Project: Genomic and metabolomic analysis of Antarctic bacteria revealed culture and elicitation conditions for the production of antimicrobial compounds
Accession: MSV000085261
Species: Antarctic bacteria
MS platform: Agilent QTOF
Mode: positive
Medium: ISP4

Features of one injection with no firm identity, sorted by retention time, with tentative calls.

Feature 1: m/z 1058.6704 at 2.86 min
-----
267.163(9) = C9H23N4O5+
320.224(7)
365.249(9)
374.230(6)
391.264(39)
392.258(5)
463.249(28)
481.260(18)
594.342(23)
595.344(13)
618.395(5)
671.469(16)
672.464(5)
707.425(35)
708.429(9)
716.471(8)
742.501(30)
743.511(12)
814.488(35)
815.489(14)
832.494(24)
833.491(6)
945.578(46)
946.584(22)
947.587(12)
986.671(8)
987.693(5)
1058.670(100) = precursor
-----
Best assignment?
Tentatively CC(C)CCCCCCCCCCC1OC(=O)C(CC(C)C)NC(=O)C(CC(C)C)NC(=O)C(CC(=O)O)NC(=O)C(C(C)C)NC(=O)C(CC(C)C)NC(=O)C(CC(C)C)NC(=O)C(CCC(=O)O)NC1=O or a related isomer (C53H93N7O13, [M+Na]+). Confidence 0.50.

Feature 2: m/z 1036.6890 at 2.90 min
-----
72.080(10) = C4H10N+
84.043(18) = C4H6NO+
86.096(100) = C5H12N+
87.098(5)
102.053(13)
130.048(4)
132.097(5)
152.108(3)
183.111(4)
185.163(8)
199.179(16) = C11H23N2O+
200.180(4)
201.121(16)
227.174(9) = C12H23N2O2+
229.114(5) = C5H17N4O6+
240.229(3)
283.200(5) = C15H27N2O3+
328.182(7)
352.240(6)
370.250(6)
-----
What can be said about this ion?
Ion C53H94N7O13+, likely [M+H]+ of C53H93N7O13; structure open. Likely class: Peptidomimetics. Confidence 0.97.
Possible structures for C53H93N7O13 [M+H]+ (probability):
- Surfactin C, CC(C)CCCCCCCCCC1CC(O)=NC(CCC(=O)O)C(O)=NC(CC(C)C)C(O)=NC(CC(C)C)C(O)=NC(C(C)C)C(O)=NC(CC(=O)O)C(O)=NC(CC(C)C)C(O)=NC(CC(C)C)C(=O)O1, p=0.30
- CCCCCCCCCCCCC1CC(=O)NC(CCC(=O)O)C(=O)NC(CC(C)C)C(=O)NC(CC(C)C)C(=O)NC(C(C)C)C(=O)NC(CC(=O)O)C(=O)NC(CC(C)C)C(=O)NC(CC(C)C)C(=O)O1, p=0.08
- CCC(C)CCCCCCCCC1CC(O)=NC(CCC(=O)O)C(O)=NC(CC(C)C)C(O)=NC(CC(C)C)C(O)=NC(C(C)C)C(O)=NC(CC(=O)O)C(O)=NC(CC(C)C)C(O)=NC(CC(C)C)C(=O)O1, p=0.07
- CCC(C)CCCCCCCCC1CC(=O)NC(CCC(=O)O)C(=O)NC(CC(C)C)C(=O)NC(CC(C)C)C(=O)NC(C(C)C)C(=O)NC(CC(=O)O)C(=O)NC(CC(C)C)C(=O)NC(C(C)CC)C(=O)O1, p=0.05
- [Ile7]-surfactin, CCC(C)C1NC(=O)C(CC(C)C)NC(=O)C(CC(=O)O)NC(=O)C(C(C)C)NC(=O)C(CC(C)C)NC(=O)C(CC(C)C)NC(=O)C(CCC(=O)O)NC(=O)CC(CCCCCCCCCC(C)C)OC1=O, p=0.04
- something else, p=0.46

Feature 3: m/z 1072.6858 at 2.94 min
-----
267.160(9)
278.180(6) = C10H24N5O4+
320.230(8)
375.271(5)
382.192(7)
391.260(34)
463.247(20)
481.256(16)
482.258(7)
560.292(6)
594.343(21)
595.341(10)
685.476(12)
686.474(5)
707.420(25)
708.422(17)
730.497(15)
731.497(7)
756.512(33)
757.525(13)
828.497(29)
829.495(15)
846.517(18)
847.541(8)
959.606(34)
960.594(24)
961.599(6)
1072.682(100) = precursor
-----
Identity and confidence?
Ion formula probably C54H95N7NaO13+. Likely class: Peptidomimetics. Confidence 0.58.

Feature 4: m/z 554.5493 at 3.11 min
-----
55.053(9) = C4H7+
57.069(100) = C4H9+
58.072(4)
70.064(41)
71.085(24) = C5H11+
81.072(5)
83.083(4)
85.100(8) = C6H13+
87.044(4)
88.074(29)
95.085(5) = C7H11+
102.090(6)
106.082(6)
-----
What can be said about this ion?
Ion formula probably C35H72NO3+. Confidence 0.88.

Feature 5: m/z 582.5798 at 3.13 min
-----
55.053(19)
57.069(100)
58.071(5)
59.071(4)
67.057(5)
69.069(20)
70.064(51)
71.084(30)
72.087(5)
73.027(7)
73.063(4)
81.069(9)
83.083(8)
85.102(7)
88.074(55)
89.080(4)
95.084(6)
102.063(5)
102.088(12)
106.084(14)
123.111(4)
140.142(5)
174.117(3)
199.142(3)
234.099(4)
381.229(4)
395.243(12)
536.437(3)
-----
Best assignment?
Formula candidates: C37H76NO3+, score 0.77. If right, neutral C37H75NO3, [M+H]+. Under C37H76NO3+: main product ions: 140.142 C9H18N+, 95.084 C7H11+, 88.074 C4H10NO+, 85.102 C6H13+, 81.069 C6H9+, 71.084 C5H11+, 70.064 C4H8N+, 69.069 C5H9+, 57.069 C4H9+, 55.053 C4H7+.

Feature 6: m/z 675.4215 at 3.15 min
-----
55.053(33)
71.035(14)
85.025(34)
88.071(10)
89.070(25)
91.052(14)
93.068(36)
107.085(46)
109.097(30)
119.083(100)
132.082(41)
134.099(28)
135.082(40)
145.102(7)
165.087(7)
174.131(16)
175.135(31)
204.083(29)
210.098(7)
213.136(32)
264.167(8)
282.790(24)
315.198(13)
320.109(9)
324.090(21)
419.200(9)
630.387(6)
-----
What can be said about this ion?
Low-mass fragments fit 107.085 C8H11+, 89.070 C3H9N2O+, 55.053 C4H7+.

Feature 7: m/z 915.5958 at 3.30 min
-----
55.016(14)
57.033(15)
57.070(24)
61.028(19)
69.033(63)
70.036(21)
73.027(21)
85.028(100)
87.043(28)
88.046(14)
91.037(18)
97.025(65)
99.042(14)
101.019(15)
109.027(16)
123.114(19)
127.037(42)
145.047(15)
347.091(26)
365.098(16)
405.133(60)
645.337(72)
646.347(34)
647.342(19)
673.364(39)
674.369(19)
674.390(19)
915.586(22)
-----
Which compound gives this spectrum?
Low-mass fragments fit 91.037 C3H7O3+, 87.043 C4H7O2+, 73.027 C3H5O2+, 61.028 C2H5O2+, 57.070 C4H9+, 57.033 C3H5O+.

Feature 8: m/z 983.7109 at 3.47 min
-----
55.055(33) = C4H7+
57.034(9) = C3H5O+
67.054(33) = C5H7+
69.069(19) = C5H9+
71.049(20) = C4H7O+
79.051(16)
81.034(7) = C5H5O+
81.068(25)
82.071(9)
83.084(23) = C6H11+
85.063(9) = C5H9O+
85.099(9)
95.086(23) = C7H11+
97.099(11) = C7H13+
107.085(9) = C8H11+
109.100(13)
119.083(7)
131.086(8) = C10H11+
141.120(12)
335.216(100) = C18H32NaO4+
336.223(14)
337.220(9)
376.249(8)
671.477(58)
672.487(32)
685.455(38) = C37H65O11+
686.462(22)
983.699(11)
-----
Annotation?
Ion formula probably C57H100NaO11+.
